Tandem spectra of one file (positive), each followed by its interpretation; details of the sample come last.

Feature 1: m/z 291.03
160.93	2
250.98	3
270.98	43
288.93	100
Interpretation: Reads as inorganic or metal-containing ion. Retention time: 1854 s.

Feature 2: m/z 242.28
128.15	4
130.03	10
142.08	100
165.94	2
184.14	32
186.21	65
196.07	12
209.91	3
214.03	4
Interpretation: Tentative composition C16H36N+. Retention time: 1864 s.

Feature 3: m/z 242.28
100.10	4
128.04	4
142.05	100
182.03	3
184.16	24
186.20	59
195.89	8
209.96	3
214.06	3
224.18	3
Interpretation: Tentative composition C16H36N+. Retention time: 1870 s.

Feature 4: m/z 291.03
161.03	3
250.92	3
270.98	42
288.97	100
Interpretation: Reads as inorganic or metal-containing ion. Retention time: 1874 s.

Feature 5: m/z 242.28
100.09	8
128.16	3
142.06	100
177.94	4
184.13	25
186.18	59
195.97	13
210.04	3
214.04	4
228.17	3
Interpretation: Tentative composition C16H36N+. Retention time: 1877 s.

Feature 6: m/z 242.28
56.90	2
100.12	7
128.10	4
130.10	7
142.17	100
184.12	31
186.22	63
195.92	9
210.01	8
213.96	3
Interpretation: Tentative composition C16H36N+. Retention time: 1884 s.

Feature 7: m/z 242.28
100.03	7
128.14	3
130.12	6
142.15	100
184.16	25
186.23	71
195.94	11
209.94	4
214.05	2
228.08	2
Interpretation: Tentative composition C16H36N+. Retention time: 1897 s.

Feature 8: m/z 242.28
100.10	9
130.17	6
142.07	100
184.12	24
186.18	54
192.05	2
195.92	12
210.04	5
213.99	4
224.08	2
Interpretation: Tentative composition C16H36N+. Retention time: 1904 s.

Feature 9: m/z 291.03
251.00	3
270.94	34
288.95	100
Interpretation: Reads as inorganic or metal-containing ion. Retention time: 1915 s.

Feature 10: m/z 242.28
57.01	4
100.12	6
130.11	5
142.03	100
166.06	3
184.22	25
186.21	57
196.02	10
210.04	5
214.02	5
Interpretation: Tentative composition C16H36N+. Retention time: 1918 s.

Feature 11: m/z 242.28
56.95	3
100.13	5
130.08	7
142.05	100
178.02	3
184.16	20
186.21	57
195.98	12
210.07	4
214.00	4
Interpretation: Tentative composition C16H36N+. Retention time: 1926 s.

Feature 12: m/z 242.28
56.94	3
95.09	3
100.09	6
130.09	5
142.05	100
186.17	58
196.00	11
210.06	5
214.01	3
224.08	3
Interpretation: Tentative composition C16H36N+. Retention time: 1939 s.

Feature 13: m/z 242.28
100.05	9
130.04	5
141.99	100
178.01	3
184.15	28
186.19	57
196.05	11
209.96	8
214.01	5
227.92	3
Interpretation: Tentative composition C16H36N+. Retention time: 1945 s.

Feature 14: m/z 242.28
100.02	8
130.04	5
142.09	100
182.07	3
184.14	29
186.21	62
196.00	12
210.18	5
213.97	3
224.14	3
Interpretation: Tentative composition C16H36N+. Retention time: 1953 s.

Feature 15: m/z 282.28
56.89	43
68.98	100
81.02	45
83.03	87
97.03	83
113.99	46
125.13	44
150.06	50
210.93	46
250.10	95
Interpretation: Tentative composition C18H36NO+. Retention time: 1955 s.

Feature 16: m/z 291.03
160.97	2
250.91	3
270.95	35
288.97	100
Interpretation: Reads as inorganic or metal-containing ion. Retention time: 1956 s.

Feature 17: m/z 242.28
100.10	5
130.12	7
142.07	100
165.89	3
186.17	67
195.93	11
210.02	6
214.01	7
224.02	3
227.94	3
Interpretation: Tentative composition C16H36N+. A better scan would help confirm this. Retention time: 1959 s.

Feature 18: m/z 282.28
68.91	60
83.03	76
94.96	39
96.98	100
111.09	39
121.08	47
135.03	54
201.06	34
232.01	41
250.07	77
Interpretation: Tentative composition C18H36NO+. Retention time: 1962 s.

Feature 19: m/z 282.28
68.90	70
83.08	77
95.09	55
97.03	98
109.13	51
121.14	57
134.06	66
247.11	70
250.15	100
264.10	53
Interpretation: Tentative composition C18H36NO+. Retention time: 1968 s.

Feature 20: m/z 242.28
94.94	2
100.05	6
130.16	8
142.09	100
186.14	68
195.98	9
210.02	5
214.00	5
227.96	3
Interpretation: Tentative composition C16H36N+. A better scan would help confirm this. Retention time: 1972 s.

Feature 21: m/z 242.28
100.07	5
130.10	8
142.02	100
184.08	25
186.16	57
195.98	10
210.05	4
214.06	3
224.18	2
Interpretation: Tentative composition C16H36N+. Retention time: 1979 s.

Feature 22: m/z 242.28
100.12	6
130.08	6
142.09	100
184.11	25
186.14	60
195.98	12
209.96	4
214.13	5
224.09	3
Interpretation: Tentative composition C16H36N+. Retention time: 1985 s.

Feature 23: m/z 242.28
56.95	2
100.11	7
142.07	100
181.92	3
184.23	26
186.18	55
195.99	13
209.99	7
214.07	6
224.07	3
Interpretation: Tentative composition C16H36N+. A better scan would help confirm this. Retention time: 1992 s.

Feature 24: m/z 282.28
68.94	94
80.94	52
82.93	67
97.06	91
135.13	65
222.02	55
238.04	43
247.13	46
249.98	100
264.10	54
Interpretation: Tentative composition C18H36NO+. Retention time: 1998 s.

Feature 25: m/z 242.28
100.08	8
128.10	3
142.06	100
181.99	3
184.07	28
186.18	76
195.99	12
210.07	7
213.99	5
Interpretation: Tentative composition C16H36N+. Retention time: 2007 s.

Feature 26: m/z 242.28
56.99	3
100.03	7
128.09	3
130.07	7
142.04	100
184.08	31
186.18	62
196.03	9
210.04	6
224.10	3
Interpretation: Tentative composition C16H36N+. Retention time: 2014 s.

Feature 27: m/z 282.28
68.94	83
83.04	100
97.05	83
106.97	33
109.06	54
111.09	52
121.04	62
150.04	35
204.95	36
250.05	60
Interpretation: Tentative composition C18H36NO+. Retention time: 2017 s.

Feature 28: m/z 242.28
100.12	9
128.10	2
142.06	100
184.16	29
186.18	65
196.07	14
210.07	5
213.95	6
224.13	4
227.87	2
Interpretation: Tentative composition C16H36N+. Retention time: 2021 s.

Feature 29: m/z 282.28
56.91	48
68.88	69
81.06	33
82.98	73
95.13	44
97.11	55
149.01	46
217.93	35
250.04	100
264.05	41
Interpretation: Tentative composition C18H36NO+. Retention time: 2026 s.

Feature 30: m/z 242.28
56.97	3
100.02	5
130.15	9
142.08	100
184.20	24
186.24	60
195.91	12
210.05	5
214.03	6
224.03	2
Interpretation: Tentative composition C16H36N+. A better scan would help confirm this. Retention time: 2028 s.

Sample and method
Source given for the study: grassland soil
Instrument: Orbitrap Fusion
Study design: Water extract of grassland soil from a prairie biological station was analysed by LC-MS as a tutorial dataset.
Preparation in this study: Soil extracted with water; analysed by LC-MS on an Orbitrap Fusion.
Extract: water
Method: Orbitrap Fusion
Material: soil
Setting: prairie grassland
Title: Konza Prairie soil LCMS analysis
